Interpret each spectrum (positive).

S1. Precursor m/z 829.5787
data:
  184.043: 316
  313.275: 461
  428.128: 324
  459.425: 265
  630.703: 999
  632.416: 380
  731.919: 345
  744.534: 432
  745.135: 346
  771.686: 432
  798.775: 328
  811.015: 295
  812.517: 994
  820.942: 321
Tentative composition C44H81N2O12+. This ion alone may not settle the call. tR 33.7 min.

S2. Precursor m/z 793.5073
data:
  335.219: 6  # C18H32NaO4+
  481.278: 120  # C24H42NaO8+
  482.281: 8
  535.325: 64
  536.328: 6
  681.383: 15  # C34H58NaO12+
  793.508: 999  # C42H74NaO12+ (precursor)
C42H74NaO12+; most likely C42H74O12 as [M+Na]+. No structure assigned. tR 33.7 min.
Chance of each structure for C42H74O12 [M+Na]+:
- CCCCC(CC)COC(=O)CCCCC(=O)OCC(C)COC(=O)CCCCC(=O)OCC(C)COC(=O)CCCCC(=O)OCC(CC)CCCC (in silico) 0.10
- something else 0.90

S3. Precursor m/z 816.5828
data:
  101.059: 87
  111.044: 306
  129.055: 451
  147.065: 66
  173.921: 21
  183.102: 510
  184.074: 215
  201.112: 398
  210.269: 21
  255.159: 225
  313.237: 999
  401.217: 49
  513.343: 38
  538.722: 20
Fragments with one fitting formula: 129.055 C6H9O3+, 111.044 C6H7O2+. tR 33.8 min.

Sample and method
Species: Homo sapiens
Acquired on: LTQ Orbitrap Velos
Run details: time: 12 hours; method: lipidomics, positive mode; treatment: icMERS-CoV infection; material: Calu-3 2B4 cells
Title: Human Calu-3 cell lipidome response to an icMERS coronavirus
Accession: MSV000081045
